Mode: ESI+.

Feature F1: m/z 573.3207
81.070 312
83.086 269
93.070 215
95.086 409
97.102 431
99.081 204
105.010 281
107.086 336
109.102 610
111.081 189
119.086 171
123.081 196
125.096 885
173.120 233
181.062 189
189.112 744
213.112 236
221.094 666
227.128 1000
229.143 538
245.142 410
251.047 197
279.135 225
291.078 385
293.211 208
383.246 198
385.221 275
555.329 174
Low-mass fragments fit 125.096 C8H13O+, 123.081 C8H11O+, 119.086 C9H11+, 111.081 C7H11O+, 109.102 C8H13+, 107.086 C8H11+, 99.081 C6H11O+, 97.102 C7H13+, 95.086 C7H11+, 93.070 C7H9+, 83.086 C6H11+, 81.070 C6H9+. It comes off at 300 s.

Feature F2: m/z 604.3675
79.055 148 = C6H7+
81.070 276 = C6H9+
83.086 202 = C6H11+
93.070 215 = C7H9+
95.050 147 = C6H7O+
95.086 337 = C7H11+
97.065 144 = C6H9O+
97.102 362 = C7H13+
99.081 150 = C6H11O+
107.086 314 = C8H11+
109.102 387 = C8H13+
111.081 187 = C7H11O+
119.087 179
121.103 163
123.082 171
125.096 713 = C8H13O+
133.101 143 = C10H13+
135.081 161 = C9H11O+
153.091 150 = C9H13O2+
173.120 143 = C12H15N+•
189.112 583 = C9H17O4+
227.127 1000 = C12H19O4+
228.135 143
245.142 352 = C15H19NO2+•
397.229 177
399.237 303 = C21H35O7+
415.233 166 = C21H35O8+
569.331 265 = C30H49O10+ loss of H2O + NH3
Ion formula probably C30H54NO11+. Confidence 0.75. It comes off at 301 s.

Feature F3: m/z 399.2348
79.055 99 = C6H7+
81.070 284 = C6H9+
83.086 301 = C6H11+
91.055 99 = C7H7+
93.070 223 = C7H9+
95.086 208 = C7H11+
97.102 618 = C7H13+
101.060 75 = C5H9O2+
107.086 233 = C8H11+
109.101 1000 = C8H13+
110.105 102
111.081 126 = C7H11O+
113.071 96
119.086 221 = C9H11+
121.101 122 = C9H13+
125.096 728 = C8H13O+
133.063 185
135.082 89
135.117 97 = C10H15+
137.096 86 = C9H13O+
155.107 100 = C9H15O2+
159.076 257
171.104 88
173.117 203 = C9H17O3+
189.112 536 = C9H17O4+
227.127 306 = C12H19O4+
381.274 111
399.237 624 = C21H35O7+ (precursor)
C21H35O7+; most likely C21H34O7 as [M+H]+. No structure assigned. Confidence 0.72. It comes off at 302 s.

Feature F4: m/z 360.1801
79.055 154 = C6H7+
81.070 333 = C6H9+
85.102 351 = C6H13+
93.070 258 = C7H9+
95.086 387 = C7H11+
97.102 189 = C7H13+
99.081 173 = C6H11O+
106.050 147
107.087 253
109.101 164 = C8H13+
113.096 433 = C7H13O+
121.101 436 = C9H13+
125.098 185
139.112 364 = C9H15O+
141.127 147 = C9H17O+
147.117 180 = C11H15+
149.060 702 = C9H9O2+
149.098 173
155.109 133
165.127 233 = C11H17O+
183.138 185 = C11H19O2+
185.120 136 = C13H15N+•
277.216 1000
278.219 453
295.226 365
296.230 178
323.258 334
324.261 179
C20H26NO5+; most likely C20H22O5 as [M+NH4]+. No structure assigned. A better scan would help confirm this. Confidence 0.70. It comes off at 303 s.

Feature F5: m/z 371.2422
79.055 76 = C6H7+
81.070 174 = C6H9+
83.086 258 = C6H11+
85.029 247 = C4H5O2+
91.055 73 = C7H7+
93.070 400 = C7H9+
95.086 125 = C7H11+
97.102 755 = C7H13+
98.105 61
107.086 245 = C8H11+
109.101 301 = C8H13+
111.081 141 = C7H11O+
121.101 82 = C9H13+
125.096 888 = C8H13O+
126.100 96
127.112 485 = C8H15O+
135.080 100 = C9H11O+
135.117 59 = C10H15+
143.107 64 = C8H15O2+
153.091 82 = C9H13O2+
171.101 125 = C9H15O3+
189.112 606 = C9H17O4+
190.115 68
227.127 230 = C12H19O4+
268.263 1000
269.267 244
335.219 61
371.242 667 = C20H35O6+ (precursor)
C20H35O6+; most likely C20H34O6 as [M+H]+. No structure assigned. Confidence 0.82. It comes off at 303 s.

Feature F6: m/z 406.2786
79.055 44 = C6H7+
81.070 70 = C6H9+
83.086 67 = C6H11+
93.070 54 = C7H9+
95.087 55
97.102 224 = C7H13+
107.086 114 = C8H11+
109.066 37
109.101 90 = C8H13+
121.103 36
125.096 353 = C8H13O+
126.100 41
127.112 217 = C8H15O+
135.080 70 = C9H11O+
145.122 55 = C8H17O2+
153.091 48 = C9H13O2+
171.102 104 = C9H15O3+
189.112 382 = C9H17O4+
190.115 51
201.148 1000 = C11H21O3+
202.152 159
227.107 31
227.128 545
228.131 73
245.138 572 = C12H21O5+
246.141 91
371.243 430 = C20H35O6+ loss of H2O + NH3
372.247 126
Ion formula probably C20H40NO7+. It comes off at 304 s.

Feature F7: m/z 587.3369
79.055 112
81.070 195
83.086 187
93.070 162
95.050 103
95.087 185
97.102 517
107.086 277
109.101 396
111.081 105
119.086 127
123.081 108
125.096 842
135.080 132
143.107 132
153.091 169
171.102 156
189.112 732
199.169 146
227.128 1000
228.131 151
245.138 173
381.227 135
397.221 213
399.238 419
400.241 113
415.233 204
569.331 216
Low-mass fragments fit 135.080 C9H11O+, 125.096 C8H13O+, 123.081 C8H11O+, 119.086 C9H11+, 111.081 C7H11O+, 109.101 C8H13+, 107.086 C8H11+, 97.102 C7H13+, 95.050 C6H7O+, 93.070 C7H9+, 83.086 C6H11+, 81.070 C6H9+, 79.055 C6H7+. It comes off at 305 s.

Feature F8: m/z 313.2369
79.055 101 = C6H7+
81.070 216 = C6H9+
85.102 178 = C6H13+
93.070 178 = C7H9+
95.086 310 = C7H11+
97.102 104 = C7H13+
99.081 191 = C6H11O+
105.034 163 = C7H5O+
107.086 150 = C8H11+
109.101 120 = C8H13+
113.096 281 = C7H13O+
121.101 298 = C9H13+
125.096 87 = C8H13O+
133.101 86 = C10H13+
135.117 111 = C10H15+
139.112 225 = C9H15O+
141.127 247 = C9H17O+
147.117 115 = C11H15+
149.060 1000 = C9H9O2+
151.112 108 = C10H15O+
163.112 84 = C11H15O+
165.127 118 = C11H17O+
169.122 104 = C10H17O2+
185.117 104 = C10H17O3+
277.216 506 = C18H29O2+ loss of 2 H2O
278.219 117
295.226 660 = C18H31O3+ loss of H2O
296.230 171
C18H33O4+; most likely C18H32O4 as [M+H]+. No structure assigned. Confidence 0.70. It comes off at 306 s.

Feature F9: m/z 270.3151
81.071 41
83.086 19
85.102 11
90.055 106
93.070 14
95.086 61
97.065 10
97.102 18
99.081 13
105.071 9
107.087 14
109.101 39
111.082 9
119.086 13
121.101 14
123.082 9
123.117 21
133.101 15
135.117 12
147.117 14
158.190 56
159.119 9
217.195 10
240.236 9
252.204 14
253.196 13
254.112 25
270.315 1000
Ion formula probably C18H40N+. The call may need more than this one scan. It comes off at 308 s.

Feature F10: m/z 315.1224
105.034 196 = C7H5O+
149.060 1000 = C9H9O2+
150.063 119
187.112 24
[M+H]+ of C18H18O5; best candidate, uncertain: Diethylene glycol dibenzoate, O=C(OCCOCCOC(=O)c1ccccc1)c1ccccc1. Confidence 0.52. It comes off at 311 s.
Possible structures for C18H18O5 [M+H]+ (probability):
  Diethylene glycol dibenzoate, O=C(OCCOCCOC(=O)c1ccccc1)c1ccccc1 0.52
  none of these 0.48

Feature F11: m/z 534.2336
81.070 29
89.060 50 = C4H9O2+
93.070 23
95.086 40 = C7H11+
97.101 22
105.034 130 = C7H5O+
107.086 28
109.102 28
113.060 51 = C6H9O2+
125.096 28
133.086 31
149.060 1000 = C9H9O2+
150.063 103
193.086 179 = C11H13O3+
194.089 29
307.117 36
351.144 30
C27H36NO10+; most likely C27H32O10 as [M+NH4]+. No structure assigned. Likely class: Benzene and substituted derivatives. Confidence 0.90. It comes off at 313 s.
Possible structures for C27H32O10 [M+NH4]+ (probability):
  O=C(CCCC(=O)OCCOCCOC(=O)c1ccccc1)OCCOCCOC(=O)c1ccccc1 (in silico) 0.17
  CC(CC(=O)OCCOCCOC(=O)c1ccccc1)C(=O)OCCOCCOC(=O)c1ccccc1 (in silico) 0.03
  none of these 0.80

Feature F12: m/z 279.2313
79.055 87 = C6H7+
81.070 937 = C6H9+
82.074 72
83.086 104 = C6H11+
93.070 148 = C7H9+
95.086 1000 = C7H11+
96.089 83
97.102 69 = C7H13+
105.070 60 = C8H9+
107.086 145 = C8H11+
109.065 63 = C7H9O+
109.101 410 = C8H13+
119.086 71 = C9H11+
121.101 131 = C9H13+
123.117 231 = C9H15+
131.086 71 = C10H11+
133.101 85 = C10H13+
135.117 126 = C10H15+
137.132 152 = C10H17+
147.117 67 = C11H15+
149.023 523
149.096 57 = C10H13O+
149.132 81 = C11H17+
150.027 62
159.117 59
161.132 58 = C12H17+
173.132 101
279.231 239 = C18H31O2+ (precursor)
Likely the lipid FA 18:3 (C18H30O2, [M+H]+). Confidence 0.82. It comes off at 314 s.

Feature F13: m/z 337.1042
81.070 50 = C6H9+
83.086 17 = C6H11+
85.103 18
93.070 33 = C7H9+
95.050 20 = C6H7O+
95.086 54 = C7H11+
99.081 26 = C6H11O+
105.071 19
107.086 39 = C8H11+
109.065 34 = C7H9O+
109.101 39 = C8H13+
119.086 22 = C9H11+
121.101 31 = C9H13+
123.080 25 = C8H11O+
125.096 18 = C8H13O+
133.065 26 = C9H9O+
133.101 23 = C10H13+
137.096 20 = C9H13O+
139.015 45
145.101 18 = C11H13+
147.117 17 = C11H15+
149.096 20 = C10H13O+
151.112 20 = C10H15O+
159.119 17
197.057 24 = C11H10NaO2+
273.185 18
291.195 37
337.104 1000 = C18H18NaO5+ (precursor)
Ion formula probably C18H18NaO5+. Confidence 0.84. It comes off at 314 s.

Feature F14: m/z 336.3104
85.102 176 = C6H13+
89.060 1000
90.063 49
97.102 25
98.985 21
107.071 63 = C4H11O3+
133.086 268
134.089 22
139.015 102
151.096 668 = C6H15O4+
152.100 57
197.057 45
319.284 205 = C18H39O4+ loss of NH3
320.288 57
[M+NH4]+ of C18H38O4; probably Triethylene Glycol Monododecyl Ether, CCCCCCCCCCCCOCCOCCOCCO or a near isomer. Likely class: Organooxygen compounds. Confidence 0.72. It comes off at 320 s.
Possible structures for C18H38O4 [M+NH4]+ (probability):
  Triethylene Glycol Monododecyl Ether, CCCCCCCCCCCCOCCOCCOCCO 0.72
  2-[2-[2-(10-methylundecoxy)ethoxy]ethoxy]ethanol, CC(C)CCCCCCCCCOCCOCCOCCO 0.06
  2-[2-[2-(3-methylundecoxy)ethoxy]ethoxy]ethanol, CCCCCCCCC(C)CCOCCOCCOCCO 0.05
  2-[2-[2-(9-methylundecoxy)ethoxy]ethoxy]ethanol, CCC(C)CCCCCCCCOCCOCCOCCO 0.04
  2-[2-[2-(5-methylundecoxy)ethoxy]ethoxy]ethanol, CCCCCCC(C)CCCCOCCOCCOCCO 0.03
  none of these 0.10

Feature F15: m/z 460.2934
85.102 145 = C6H13+
89.060 892 = C4H9O2+
90.063 43
97.102 29
107.071 60 = C4H11O3+
133.086 415 = C6H13O3+
134.089 30
151.096 60 = C6H15O4+
177.112 106 = C8H17O4+
195.123 398 = C8H19O5+
196.126 42
257.247 48 = C16H33O2+
363.310 1000 = C20H43O5+ loss of H3NO3S
364.314 268
365.316 28
[M+NH4]+ of C20H42O8S; probably CCCCCCCCCCCCOCCOCCOCCOCCOS(=O)(=O)O or a near isomer. Likely class: Organic sulfuric acids and derivatives. Confidence 0.75. It comes off at 320 s.
Possible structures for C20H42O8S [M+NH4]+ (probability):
  CCCCCCCCCCCCOCCOCCOCCOCCOS(=O)(=O)O 0.75
  none of these 0.25

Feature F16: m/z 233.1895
81.071 14
93.070 6 = C7H9+
95.086 17 = C7H11+
105.071 6
107.086 9 = C8H11+
109.103 9
119.087 7
121.101 15 = C9H13+
123.118 6
133.101 16 = C10H13+
135.117 13 = C10H15+ loss of C6H10O
147.117 10 = C11H15+ loss of C5H10O
149.133 8 = C11H17+ loss of C5H8O
159.117 5 = C12H15+ loss of C4H10O
161.096 7 = C11H13O+ loss of C5H12
161.132 5 = C12H17+ loss of C4H8O
175.151 6
179.109 6
217.159 105 = C15H21O+ loss of CH4
217.198 21
218.165 20
233.190 1000 = C16H25O+ (precursor)
Ion formula probably C16H25O+. Confidence 0.89. It comes off at 321 s.

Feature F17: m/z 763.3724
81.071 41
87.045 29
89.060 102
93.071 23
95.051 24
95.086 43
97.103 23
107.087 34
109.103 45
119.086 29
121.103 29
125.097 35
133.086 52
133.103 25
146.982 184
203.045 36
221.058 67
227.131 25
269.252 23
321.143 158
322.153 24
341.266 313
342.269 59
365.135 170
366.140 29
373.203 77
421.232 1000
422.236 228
Low-mass fragments fit 133.086 C6H13O3+, 89.060 C4H9O2+. It comes off at 321 s.

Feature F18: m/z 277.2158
79.055 94 = C6H7+
81.070 285 = C6H9+
91.055 84 = C7H7+
93.070 236 = C7H9+
95.086 257 = C7H11+
99.081 65 = C6H11O+
105.070 109 = C8H9+
107.086 188 = C8H11+
109.101 178 = C8H13+
119.086 92 = C9H11+
121.101 180 = C9H13+
123.117 79 = C9H15+
125.098 61
131.086 61 = C10H11+
133.101 113 = C10H13+
135.117 141 = C10H15+
145.101 68 = C11H13+
147.117 151 = C11H15+
149.023 1000
149.096 68 = C10H13O+
149.135 79
151.112 124 = C10H15O+
161.132 83 = C12H17+
167.034 57
175.148 73 = C13H19+
235.169 129 = C15H23O2+ loss of C3H6
243.211 89
261.225 65
Ion formula C18H29O2+; adduct and structure open. Confidence 1.00. It comes off at 321 s.

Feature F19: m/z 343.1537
105.034 731 = C7H5O+
106.037 60
163.075 1000 = C10H11O2+
164.079 128
[M+H]+ of C20H22O5; best candidate, uncertain: Di(propylene glycol) dibenzoate, CC(COCC(C)OC(=O)c1ccccc1)OC(=O)c1ccccc1. Likely class: Benzene and substituted derivatives. Confidence 0.61. It comes off at 323 s.
Possible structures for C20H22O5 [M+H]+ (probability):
  Di(propylene glycol) dibenzoate, CC(COCC(C)OC(=O)c1ccccc1)OC(=O)c1ccccc1 0.61
  2-(2-benzoyloxypropoxy)propyl benzoate, CC(COC(=O)c1ccccc1)OCC(C)OC(=O)c1ccccc1 0.11
  3-(3-benzoyloxypropoxy)propyl benzoate, O=C(OCCCOCCCOC(=O)c1ccccc1)c1ccccc1 0.10
  2-(1-benzoyloxypropan-2-yloxy)propyl benzoate, CC(COC(=O)c1ccccc1)OC(C)COC(=O)c1ccccc1 0.09
  none of these 0.09

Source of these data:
Sample origin: Homo sapiens
Instrument: Q Exactive
Preparation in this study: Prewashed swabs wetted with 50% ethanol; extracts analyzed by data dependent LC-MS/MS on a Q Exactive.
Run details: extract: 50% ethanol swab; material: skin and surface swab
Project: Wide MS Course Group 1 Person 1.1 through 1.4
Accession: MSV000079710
